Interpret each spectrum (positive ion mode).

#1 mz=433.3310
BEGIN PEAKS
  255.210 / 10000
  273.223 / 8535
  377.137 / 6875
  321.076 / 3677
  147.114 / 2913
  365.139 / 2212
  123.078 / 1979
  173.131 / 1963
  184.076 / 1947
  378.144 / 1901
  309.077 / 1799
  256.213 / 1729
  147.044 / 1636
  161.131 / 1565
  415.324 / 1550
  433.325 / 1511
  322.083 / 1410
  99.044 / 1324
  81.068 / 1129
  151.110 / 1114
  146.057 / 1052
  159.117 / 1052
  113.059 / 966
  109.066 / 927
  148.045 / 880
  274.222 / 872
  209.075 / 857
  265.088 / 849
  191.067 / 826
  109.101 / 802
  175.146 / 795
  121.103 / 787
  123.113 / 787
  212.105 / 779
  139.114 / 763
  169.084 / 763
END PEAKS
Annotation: Ion C27H45O4+, likely [M+H]+ of C27H44O4; structure open. RT 327 s.

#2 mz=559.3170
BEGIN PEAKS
  363.192 / 10000
  211.087 / 5649 <C13H11N2O+>
  213.102 / 4385 <C13H13N2O+>
  364.195 / 2266
  185.107 / 2252 <C12H13N2+>
  283.205 / 1726 <C20H27O+>
  199.087 / 1428 <C12H11N2O+>
  345.179 / 1206 <C19H25N2O4+>
  481.289 / 1166
  212.090 / 1036
  453.145 / 1027
  521.207 / 971
  255.175 / 907 <C18H23O+>
  250.084 / 774
  198.128 / 768 <C14H16N+>
  541.312 / 741
  395.103 / 709
  181.083 / 616
  423.134 / 606
  452.135 / 579
  201.100 / 529
  214.109 / 502
  133.101 / 492 <C10H13+>
  435.136 / 484
  407.135 / 415
  483.304 / 409
  161.134 / 402
  183.091 / 394
  123.041 / 380
  388.157 / 345
  223.094 / 344
  445.159 / 340
  365.195 / 334
  95.085 / 332
  482.291 / 330
  409.128 / 320
END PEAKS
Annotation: Ion formula probably C34H43N2O5+. RT 294 s.

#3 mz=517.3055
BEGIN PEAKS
  211.086 / 10000 <C13H11N2O+>
  199.085 / 7769 <C12H11N2O+>
  499.293 / 3064 <C32H39N2O3+ (loss of H2O)>
  295.143 / 2988 <C18H19N2O2+>
  346.108 / 1832
  212.089 / 1642
  123.082 / 1547
  318.115 / 1348
  200.087 / 1254
  283.205 / 1116 <C20H27O+>
  183.095 / 1113
  123.040 / 993 <C2H7N2O4+>
  500.298 / 909
  198.079 / 795
  137.095 / 728 <C9H13O+>
  133.101 / 691 <C10H13+>
  145.099 / 682
  159.116 / 680 <C12H15+>
  149.095 / 660 <C10H13O+>
  107.084 / 649
  121.101 / 649 <C9H13+>
  189.128 / 593 <C13H17O+>
  130.065 / 573 <C9H8N+>
  265.252 / 534 <C18H33O+>
  179.070 / 526 <C10H11O3+>
  213.101 / 495 <C13H13N2O+>
  171.094 / 487
  197.080 / 487 <C10H13O4+>
  301.217 / 478
  253.105 / 467
  99.040 / 461
  147.116 / 453 <C11H15+>
  195.100 / 453
  501.304 / 434
  161.133 / 431 <C12H17+>
  251.119 / 425
END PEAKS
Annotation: Ion formula probably C32H41N2O4+. RT 297 s.

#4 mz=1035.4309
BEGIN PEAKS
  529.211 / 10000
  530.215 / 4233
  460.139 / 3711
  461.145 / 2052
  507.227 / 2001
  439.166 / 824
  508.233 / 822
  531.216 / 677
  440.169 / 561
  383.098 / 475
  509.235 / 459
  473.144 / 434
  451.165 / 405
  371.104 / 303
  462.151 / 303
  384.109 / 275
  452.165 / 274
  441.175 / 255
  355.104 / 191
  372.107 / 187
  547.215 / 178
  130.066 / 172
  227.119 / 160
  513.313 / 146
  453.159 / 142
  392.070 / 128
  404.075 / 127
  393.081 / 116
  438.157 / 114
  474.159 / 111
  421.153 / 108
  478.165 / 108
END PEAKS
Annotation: The ion is C64H60N4NaO8+. This scan alone may not settle the call. Much of the strong signal is not assigned to this ion. RT 309 s.

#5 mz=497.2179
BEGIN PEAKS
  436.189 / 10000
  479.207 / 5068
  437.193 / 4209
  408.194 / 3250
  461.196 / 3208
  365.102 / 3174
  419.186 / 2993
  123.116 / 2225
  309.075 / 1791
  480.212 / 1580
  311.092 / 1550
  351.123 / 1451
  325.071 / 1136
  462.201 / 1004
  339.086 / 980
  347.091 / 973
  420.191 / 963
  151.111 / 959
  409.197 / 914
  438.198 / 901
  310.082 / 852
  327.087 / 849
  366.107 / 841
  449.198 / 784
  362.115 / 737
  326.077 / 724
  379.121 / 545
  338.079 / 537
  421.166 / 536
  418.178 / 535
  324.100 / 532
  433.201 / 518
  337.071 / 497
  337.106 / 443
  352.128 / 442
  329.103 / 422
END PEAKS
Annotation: Ion formula probably C28H33O8+. RT 293 s.

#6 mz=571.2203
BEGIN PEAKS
  460.140 / 10000
  227.117 / 7676 <C14H15N2O+>
  529.211 / 5747 <C34H29N2O4+ (loss of H3NaO)>
  461.144 / 4270
  199.122 / 3823 <C13H15N2+>
  530.214 / 1976
  462.148 / 1014
  363.072 / 892 <C21H12N2NaO3+>
  405.084 / 715 <C23H14N2NaO4+>
  392.077 / 686
  215.117 / 661 <C13H15N2O+>
  497.315 / 613
  221.153 / 544 <C14H21O2+>
  473.150 / 531
  557.337 / 524
  193.159 / 488 <C13H21O+>
  571.218 / 472 <precursor>
  133.101 / 468 <C10H13+>
  432.143 / 462
  283.204 / 399
  442.127 / 388
  147.117 / 385
  531.217 / 383
  255.172 / 365
  502.150 / 326
  364.079 / 321
  149.132 / 312
  404.078 / 286
  455.354 / 285
  417.123 / 282
  149.095 / 280
  393.077 / 266
  127.112 / 255
  139.110 / 253
  135.080 / 251
  107.083 / 243
END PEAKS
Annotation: Ion formula probably C34H32N2NaO5+. RT 314 s.
Structure candidates for C34H32N2O5 [M+Na]+, most likely first: Asterriquinone SU-5500, CC(=O)OC1=C(c2c(CC=C(C)C)[nH]c3ccccc23)C(=O)C(O)=C(c2c(CC=C(C)C)[nH]c3ccccc23)C1=O 0.21; ARQ monoacetate, C=CC(C)(C)n1cc(C2=C(O)C(=O)C(c3cn(C(C)(C)C=C)c4ccccc34)=C(OC(C)=O)C2=O)c2ccccc21 0.14; other 0.65

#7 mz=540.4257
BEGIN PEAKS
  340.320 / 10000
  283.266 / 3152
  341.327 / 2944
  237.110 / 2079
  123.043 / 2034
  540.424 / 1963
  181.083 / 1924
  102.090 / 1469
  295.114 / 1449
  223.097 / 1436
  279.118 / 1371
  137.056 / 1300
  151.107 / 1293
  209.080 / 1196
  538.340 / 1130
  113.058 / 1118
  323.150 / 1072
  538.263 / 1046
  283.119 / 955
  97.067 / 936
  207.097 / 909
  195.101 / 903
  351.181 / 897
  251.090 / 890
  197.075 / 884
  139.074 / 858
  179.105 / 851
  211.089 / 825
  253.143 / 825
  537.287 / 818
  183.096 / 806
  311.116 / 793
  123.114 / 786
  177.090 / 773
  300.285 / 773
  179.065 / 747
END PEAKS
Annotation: Ion formula probably C31H58NO6+. RT 320 s.

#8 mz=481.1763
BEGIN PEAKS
  371.103 / 10000 <C22H15N2O4+>
  343.107 / 2576 <C21H15N2O3+>
  372.106 / 2448
  327.113 / 2036 <C21H15N2O2+>
  383.104 / 1653
  370.096 / 1393
  355.109 / 1348
  439.167 / 1022
  158.059 / 793 <C10H8NO+>
  344.112 / 667
  384.106 / 563
  421.154 / 532 <C27H21N2O3+ (loss of C2H4O2)>
  397.118 / 501 <C24H17N2O4+ (loss of C5H8O)>
  342.099 / 464
  356.111 / 463
  328.115 / 440
  306.280 / 397
  440.170 / 372
  299.116 / 343
  373.110 / 329
  315.113 / 219
  379.107 / 188
  422.161 / 188
  170.060 / 166
  337.097 / 164
  271.123 / 155
  393.159 / 153
  307.282 / 145
  398.122 / 144
  353.091 / 143
  351.114 / 132
  198.055 / 130
  130.064 / 130
  309.101 / 127
  313.096 / 126
  314.103 / 120
END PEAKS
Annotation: Ion formula probably C29H25N2O5+. RT 290 s.
Structure candidates for C29H24N2O5 [M+H]+, most likely first: C=CC(C)(C)c1[nH]c2ccccc2c1C1=C(O)C(=O)C(c2c[nH]c3ccccc23)=C(OC(C)=O)C1=O (in silico) 0.05; CC(=O)OC1=C(c2c(CC=C(C)C)[nH]c3ccccc23)C(=O)C(O)=C(c2c[nH]c3ccccc23)C1=O (in silico) 0.03; C=CC(C)(C)c1[nH]c2ccccc2c1C1=C(OC(C)=O)C(=O)C(c2c[nH]c3ccccc23)=C(O)C1=O (in silico) 0.03; other 0.89

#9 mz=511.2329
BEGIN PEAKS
  450.204 / 10000 <C27H30O6+•>
  461.196 / 5469 <C28H29O6+ (loss of CH6O2)>
  419.185 / 4185 <C26H27O5+ (loss of C3H8O3)>
  379.118 / 3884 <C22H19O6+>
  451.209 / 3818
  422.209 / 3452 <C26H30O5+•>
  123.116 / 3369 <C9H15+>
  493.222 / 3274 <C29H33O7+ (loss of H2O)>
  309.076 / 2690 <C18H13O5+>
  347.092 / 2206
  462.200 / 1925
  365.139 / 1873 <C22H21O5+>
  310.082 / 1761
  372.105 / 1663
  311.089 / 1558
  433.201 / 1449 <C27H29O5+ (loss of C2H6O3)>
  151.111 / 1389 <C10H15O+>
  339.084 / 1355 <C19H15O6+>
  418.177 / 1323 <C26H26O5+•>
  494.226 / 1196
  420.189 / 1191
  423.213 / 1137
  353.101 / 1060 <C20H17O6+>
  380.122 / 951
  341.101 / 942 <C19H17O6+>
  337.070 / 897 <C19H13O6+>
  340.091 / 809
  325.106 / 748 <C19H17O5+>
  452.211 / 719
  371.103 / 709
  393.135 / 684
  352.095 / 682
  391.190 / 638 <C25H27O4+>
  361.107 / 627
  421.199 / 618 <C26H29O5+ (loss of C3H6O3)>
  323.092 / 611
END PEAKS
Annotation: Ion formula probably C29H35O8+. RT 323 s.

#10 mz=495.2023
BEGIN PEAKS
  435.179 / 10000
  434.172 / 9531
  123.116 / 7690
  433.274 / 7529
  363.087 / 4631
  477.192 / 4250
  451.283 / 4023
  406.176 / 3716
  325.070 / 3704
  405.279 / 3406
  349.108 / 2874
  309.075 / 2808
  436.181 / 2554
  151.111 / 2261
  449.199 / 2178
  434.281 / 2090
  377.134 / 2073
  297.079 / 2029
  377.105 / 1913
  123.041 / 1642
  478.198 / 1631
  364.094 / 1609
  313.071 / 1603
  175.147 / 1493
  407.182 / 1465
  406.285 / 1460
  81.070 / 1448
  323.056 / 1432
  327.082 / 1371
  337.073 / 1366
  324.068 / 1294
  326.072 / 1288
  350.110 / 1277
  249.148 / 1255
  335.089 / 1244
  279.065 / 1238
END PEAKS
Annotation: Precursor loses C2H4O2 to 435.179. Small ions: 151.111 C10H15O+, 81.070 C6H9+. RT 325 s.

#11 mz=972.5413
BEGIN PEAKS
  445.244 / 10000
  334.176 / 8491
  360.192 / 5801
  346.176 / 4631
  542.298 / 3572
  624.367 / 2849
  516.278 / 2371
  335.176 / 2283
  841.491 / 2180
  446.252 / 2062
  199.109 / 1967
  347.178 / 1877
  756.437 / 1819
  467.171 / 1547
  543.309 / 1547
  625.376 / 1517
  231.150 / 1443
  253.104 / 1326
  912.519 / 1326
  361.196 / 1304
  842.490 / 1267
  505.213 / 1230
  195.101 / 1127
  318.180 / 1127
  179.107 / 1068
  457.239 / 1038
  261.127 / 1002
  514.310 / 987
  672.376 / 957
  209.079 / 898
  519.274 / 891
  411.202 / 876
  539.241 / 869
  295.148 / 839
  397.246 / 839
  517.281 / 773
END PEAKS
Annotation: Precursor loses C2H4O2 to 912.519. RT 318 s.

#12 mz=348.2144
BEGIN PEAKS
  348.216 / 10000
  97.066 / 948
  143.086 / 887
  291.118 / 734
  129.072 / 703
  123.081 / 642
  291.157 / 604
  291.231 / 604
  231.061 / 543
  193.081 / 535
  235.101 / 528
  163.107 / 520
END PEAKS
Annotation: Ion formula probably C18H31NNaO4+. This scan alone may not settle the call. RT 317 s.

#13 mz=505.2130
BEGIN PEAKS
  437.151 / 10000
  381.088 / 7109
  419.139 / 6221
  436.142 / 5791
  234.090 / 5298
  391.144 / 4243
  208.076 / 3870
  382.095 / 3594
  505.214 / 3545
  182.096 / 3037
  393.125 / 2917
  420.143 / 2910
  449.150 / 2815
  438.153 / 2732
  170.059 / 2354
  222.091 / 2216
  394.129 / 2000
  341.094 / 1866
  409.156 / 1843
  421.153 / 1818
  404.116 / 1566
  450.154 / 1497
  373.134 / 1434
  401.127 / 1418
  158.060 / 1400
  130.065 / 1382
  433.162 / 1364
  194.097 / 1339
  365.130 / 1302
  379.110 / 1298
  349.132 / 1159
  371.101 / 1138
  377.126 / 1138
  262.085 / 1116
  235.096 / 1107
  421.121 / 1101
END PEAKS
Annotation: Precursor loses C4H8 to 449.150, C5H8 to 437.151. Small ions: 130.065 C9H8N+. Tentative formulas, best first: C29H30FN2O5+ (score 0.25, explains 83%). RT 304 s.

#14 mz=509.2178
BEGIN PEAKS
  434.172 / 10000 <C26H26O6+•>
  435.179 / 7910 <C26H27O6+ (loss of C3H6O2)>
  477.191 / 5400 <C28H29O7+ (loss of CH4O)>
  123.116 / 4080 <C9H15+>
  363.086 / 3691 <C21H15O6+>
  406.178 / 3398 <C25H26O5+•>
  325.070 / 2744 <C18H13O6+>
  371.102 / 2371
  436.183 / 2356
  349.107 / 2164 <C21H17O5+>
  151.112 / 1677 <C10H15O+>
  309.077 / 1537
  407.183 / 1533
  478.192 / 1533
  323.054 / 1390 <C18H11O6+>
  383.103 / 1295
  337.070 / 1212 <C19H13O6+>
  297.074 / 1086 <C17H13O5+>
  364.092 / 1069
  377.101 / 1038 <C22H17O6+>
  324.063 / 1010 <C18H12O6+•>
  343.109 / 967
  335.091 / 957 <C20H15O5+>
  449.194 / 945 <C27H29O6+ (loss of C2H4O2)>
  417.170 / 873 <C26H25O5+ (loss of C3H8O3)>
  326.076 / 865
  285.076 / 845 <C16H13O5+>
  279.065 / 833 <C17H11O4+>
  327.086 / 793 <C18H15O6+>
  310.082 / 727
  311.054 / 721 <C17H11O6+>
  378.105 / 695
  338.076 / 690
  336.066 / 665
  438.158 / 664
  370.094 / 641
END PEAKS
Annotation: Ion formula probably C29H33O8+. RT 334 s.

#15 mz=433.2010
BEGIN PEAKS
  377.139 / 10000 <C23H21O5+ (loss of C4H8)>
  321.076 / 4463 <C19H13O5+>
  309.076 / 4441 <C18H13O5+>
  147.044 / 2834 <C9H7O2+>
  378.142 / 2546
  433.201 / 2126 <precursor>
  365.138 / 905 <C22H21O5+ (loss of C5H8)>
  322.079 / 876
  310.079 / 805
  293.081 / 782 <C18H13O4+>
  265.085 / 674 <C17H13O3+>
  359.128 / 583 <C23H19O4+ (loss of C4H10O)>
  201.091 / 552 <C13H13O2+>
  237.090 / 499 <C16H13O2+>
  291.065 / 414 <C18H11O4+>
  379.144 / 374
  349.145 / 369
  175.038 / 311
  331.131 / 310
  303.066 / 308
  148.047 / 294
  321.149 / 287
  225.090 / 284
  335.090 / 277
  189.091 / 274
  293.153 / 262
  202.098 / 256
  366.142 / 238
  303.135 / 216
  253.086 / 216
  173.096 / 201
  229.083 / 201
  323.087 / 201
  263.073 / 193
  281.082 / 184
  311.084 / 173
END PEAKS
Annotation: [M+H]+ of C27H28O5; best candidate, uncertain: aspulvinone H, CC(C)=CCc1cc(C=C2OC(=O)C(c3ccc(O)c(CC=C(C)C)c3)=C2O)ccc1O. RT 314 s.
Structure candidates for C27H28O5 [M+H]+, most likely first: aspulvinone H, CC(C)=CCc1cc(C=C2OC(=O)C(c3ccc(O)c(CC=C(C)C)c3)=C2O)ccc1O 0.61; other 0.39

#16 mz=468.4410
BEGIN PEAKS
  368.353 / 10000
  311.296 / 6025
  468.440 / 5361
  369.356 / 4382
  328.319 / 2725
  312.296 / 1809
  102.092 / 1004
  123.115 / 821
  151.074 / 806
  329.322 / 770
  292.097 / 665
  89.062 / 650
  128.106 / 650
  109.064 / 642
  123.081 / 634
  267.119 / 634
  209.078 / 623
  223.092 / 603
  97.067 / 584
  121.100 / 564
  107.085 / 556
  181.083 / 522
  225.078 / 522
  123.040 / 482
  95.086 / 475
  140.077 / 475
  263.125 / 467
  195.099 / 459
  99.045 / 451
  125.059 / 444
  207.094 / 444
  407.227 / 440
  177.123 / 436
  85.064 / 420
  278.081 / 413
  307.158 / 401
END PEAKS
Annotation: Ion formula probably C29H58NO3+. This scan alone may not settle the call. RT 333 s.

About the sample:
Species: Aspergillus fimeti
Instrument: impact HD
Study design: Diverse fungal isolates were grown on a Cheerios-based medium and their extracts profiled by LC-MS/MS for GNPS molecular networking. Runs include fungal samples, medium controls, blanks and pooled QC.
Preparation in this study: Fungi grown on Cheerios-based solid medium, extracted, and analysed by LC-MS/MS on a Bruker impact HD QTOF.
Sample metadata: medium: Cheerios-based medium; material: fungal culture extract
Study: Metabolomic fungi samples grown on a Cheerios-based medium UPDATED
